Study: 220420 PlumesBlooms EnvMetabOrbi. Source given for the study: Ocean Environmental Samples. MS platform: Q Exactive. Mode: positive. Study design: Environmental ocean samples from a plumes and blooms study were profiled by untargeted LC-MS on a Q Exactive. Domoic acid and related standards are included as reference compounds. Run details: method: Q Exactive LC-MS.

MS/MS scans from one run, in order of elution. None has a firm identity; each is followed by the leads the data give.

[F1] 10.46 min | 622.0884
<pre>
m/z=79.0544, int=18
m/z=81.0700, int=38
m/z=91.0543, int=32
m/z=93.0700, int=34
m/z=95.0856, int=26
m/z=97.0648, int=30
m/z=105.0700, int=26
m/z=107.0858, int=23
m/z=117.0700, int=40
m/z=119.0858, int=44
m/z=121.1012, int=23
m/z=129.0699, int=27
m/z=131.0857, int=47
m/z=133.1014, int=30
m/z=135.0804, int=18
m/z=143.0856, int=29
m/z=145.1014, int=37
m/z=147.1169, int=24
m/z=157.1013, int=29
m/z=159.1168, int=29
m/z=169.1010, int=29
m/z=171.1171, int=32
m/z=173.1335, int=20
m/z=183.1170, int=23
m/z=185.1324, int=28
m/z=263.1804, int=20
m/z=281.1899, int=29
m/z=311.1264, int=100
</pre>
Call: Small ions: 145.1014 C11H13+, 131.0857 C10H11+, 119.0858 C9H11+, 117.0700 C9H9+, 81.0700 C6H9+.

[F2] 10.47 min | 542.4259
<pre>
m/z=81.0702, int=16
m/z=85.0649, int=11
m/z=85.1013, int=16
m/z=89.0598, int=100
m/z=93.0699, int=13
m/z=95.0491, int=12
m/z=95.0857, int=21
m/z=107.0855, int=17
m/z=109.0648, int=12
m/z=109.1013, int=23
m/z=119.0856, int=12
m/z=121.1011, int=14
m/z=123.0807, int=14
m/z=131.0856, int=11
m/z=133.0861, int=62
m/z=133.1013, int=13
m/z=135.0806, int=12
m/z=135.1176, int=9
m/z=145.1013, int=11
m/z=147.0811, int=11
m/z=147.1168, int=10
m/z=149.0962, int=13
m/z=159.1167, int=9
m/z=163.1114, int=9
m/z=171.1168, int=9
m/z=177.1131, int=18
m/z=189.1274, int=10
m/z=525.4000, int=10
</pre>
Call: Neutral losses: NH3 to 525.4000. C27H60NO9+; most likely C27H56O9 as [M+NH4]+. No structure assigned. Class: Organooxygen compounds. This scan alone may not settle the call. (p = 0.91).
Candidates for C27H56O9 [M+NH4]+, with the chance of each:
- 0.46 CCCCCCCCCCCOCCOCCOCCOCCOCCOCCOCCOCCO
- 0.54 none of these

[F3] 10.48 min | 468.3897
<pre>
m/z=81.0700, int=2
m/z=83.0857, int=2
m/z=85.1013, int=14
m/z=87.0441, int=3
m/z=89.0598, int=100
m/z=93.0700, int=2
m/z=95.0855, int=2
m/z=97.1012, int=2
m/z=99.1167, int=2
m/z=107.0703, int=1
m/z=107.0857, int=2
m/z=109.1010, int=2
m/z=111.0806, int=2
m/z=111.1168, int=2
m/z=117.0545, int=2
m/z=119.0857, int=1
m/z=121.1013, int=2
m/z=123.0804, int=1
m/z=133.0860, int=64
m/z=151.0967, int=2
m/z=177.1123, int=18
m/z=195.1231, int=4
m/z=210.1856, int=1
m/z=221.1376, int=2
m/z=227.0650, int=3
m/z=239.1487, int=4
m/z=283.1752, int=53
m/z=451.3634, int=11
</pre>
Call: Neutral losses: NH3 to 451.3634. C24H54NO7+; most likely C24H50O7 as [M+NH4]+. No structure assigned. Class: Organooxygen compounds. (p = 0.83).
Candidates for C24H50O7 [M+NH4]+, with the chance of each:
- 0.22 Hexaethylene glycol monododecyl ether, CCCCCCCCCCCCOCCOCCOCCOCCOCCOCCO
- 0.05 CCCCCCCCCCC(C)OCCOCCOCCOCCOCCOCCO (in silico)
- 0.73 none of these

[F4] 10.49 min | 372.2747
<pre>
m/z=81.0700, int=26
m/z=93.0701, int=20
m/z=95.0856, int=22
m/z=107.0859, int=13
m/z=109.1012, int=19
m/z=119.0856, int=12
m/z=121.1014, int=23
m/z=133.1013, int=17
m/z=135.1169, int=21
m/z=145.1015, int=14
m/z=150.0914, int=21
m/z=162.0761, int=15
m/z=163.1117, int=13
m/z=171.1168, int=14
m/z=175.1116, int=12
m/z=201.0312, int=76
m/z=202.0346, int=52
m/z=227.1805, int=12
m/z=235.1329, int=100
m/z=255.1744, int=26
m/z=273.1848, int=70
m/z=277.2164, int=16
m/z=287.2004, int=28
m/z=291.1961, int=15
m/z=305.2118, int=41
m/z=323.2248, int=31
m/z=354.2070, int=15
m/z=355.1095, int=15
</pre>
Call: Tentative composition C20H38NO5+. (p = 0.56)

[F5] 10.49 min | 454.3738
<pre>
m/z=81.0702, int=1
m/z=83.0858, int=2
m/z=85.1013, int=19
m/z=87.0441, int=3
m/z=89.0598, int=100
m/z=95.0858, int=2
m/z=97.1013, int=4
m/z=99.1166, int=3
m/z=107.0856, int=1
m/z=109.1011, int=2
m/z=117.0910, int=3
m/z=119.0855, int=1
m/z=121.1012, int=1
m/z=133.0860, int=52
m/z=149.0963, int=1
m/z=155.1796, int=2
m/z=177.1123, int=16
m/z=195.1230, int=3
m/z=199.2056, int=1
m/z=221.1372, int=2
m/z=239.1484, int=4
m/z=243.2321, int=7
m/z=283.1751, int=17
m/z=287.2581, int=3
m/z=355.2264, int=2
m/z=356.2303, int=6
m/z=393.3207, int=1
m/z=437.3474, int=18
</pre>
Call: Neutral losses: NH3 to 437.3474. [M+NH4]+ of C23H48O7; a weak lead is CCCCCCCCCCCOCCOCCOCCOCCOCCOCCO or something close to it. Class: Organooxygen compounds. (p = 0.66).
Candidates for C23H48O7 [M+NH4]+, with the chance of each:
- 0.66 CCCCCCCCCCCOCCOCCOCCOCCOCCOCCO
- 0.34 none of these

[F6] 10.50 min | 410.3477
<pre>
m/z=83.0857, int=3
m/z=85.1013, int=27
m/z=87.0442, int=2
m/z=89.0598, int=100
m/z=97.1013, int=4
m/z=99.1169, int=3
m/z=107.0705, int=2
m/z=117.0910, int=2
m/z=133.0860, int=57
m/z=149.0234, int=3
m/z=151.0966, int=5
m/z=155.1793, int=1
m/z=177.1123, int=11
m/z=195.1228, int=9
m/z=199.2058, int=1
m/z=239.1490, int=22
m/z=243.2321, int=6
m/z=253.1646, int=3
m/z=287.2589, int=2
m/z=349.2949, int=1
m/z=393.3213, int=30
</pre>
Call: Neutral losses: NH3 to 393.3213. [M+NH4]+ of C21H44O6; a weak lead is 2-[2-[2-[2-(2-undecoxyethoxy)ethoxy]ethoxy]ethoxy]ethanol, CCCCCCCCCCCOCCOCCOCCOCCOCCO or something close to it. Class: Organooxygen compounds. (p = 0.66).
Candidates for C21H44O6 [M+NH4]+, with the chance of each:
- 0.66 2-[2-[2-[2-(2-undecoxyethoxy)ethoxy]ethoxy]ethoxy]ethanol, CCCCCCCCCCCOCCOCCOCCOCCOCCO
- 0.05 CC(C)CCCCCCCCOCCOCCOCCOCCOCCO
- 0.29 none of these

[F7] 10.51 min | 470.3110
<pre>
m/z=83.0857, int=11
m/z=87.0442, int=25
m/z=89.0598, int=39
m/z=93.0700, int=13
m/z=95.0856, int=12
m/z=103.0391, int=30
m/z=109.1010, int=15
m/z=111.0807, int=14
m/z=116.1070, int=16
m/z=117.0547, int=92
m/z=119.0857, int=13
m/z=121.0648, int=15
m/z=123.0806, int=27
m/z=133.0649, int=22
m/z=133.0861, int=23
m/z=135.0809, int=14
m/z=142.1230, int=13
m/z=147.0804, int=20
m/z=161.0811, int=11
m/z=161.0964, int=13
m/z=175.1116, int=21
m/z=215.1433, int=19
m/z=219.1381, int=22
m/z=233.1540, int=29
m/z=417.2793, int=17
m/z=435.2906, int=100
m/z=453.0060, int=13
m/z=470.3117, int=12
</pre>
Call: C25H44NO7+; most likely C25H40O7 as [M+NH4]+. No structure assigned. This scan alone may not settle the call. (p = 0.78)

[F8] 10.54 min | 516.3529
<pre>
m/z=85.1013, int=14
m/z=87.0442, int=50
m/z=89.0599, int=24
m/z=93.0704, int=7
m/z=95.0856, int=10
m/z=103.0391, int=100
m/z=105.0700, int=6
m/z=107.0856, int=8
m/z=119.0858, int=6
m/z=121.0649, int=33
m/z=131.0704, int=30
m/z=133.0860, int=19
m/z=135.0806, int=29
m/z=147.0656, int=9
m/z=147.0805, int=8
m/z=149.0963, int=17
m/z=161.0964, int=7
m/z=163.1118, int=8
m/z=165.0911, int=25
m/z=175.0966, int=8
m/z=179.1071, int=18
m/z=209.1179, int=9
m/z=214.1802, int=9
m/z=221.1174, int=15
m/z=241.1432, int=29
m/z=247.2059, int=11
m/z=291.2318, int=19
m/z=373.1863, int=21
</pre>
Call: [M+NH4]+ of C27H46O8; a weak lead is CCCCCCCCCc1ccc(OCCOCCOCCOCCOCCOCC(=O)O)cc1 or something close to it. (p = 0.52).
Candidates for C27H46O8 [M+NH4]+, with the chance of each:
- 0.42 CCCCCCCCCc1ccc(OCCOCCOCCOCCOCCOCC(=O)O)cc1
- 0.08 CCC(C)CCC(CC)c1ccc(OCCOCCOCCOCCOCCOCC(=O)O)cc1
- 0.50 none of these
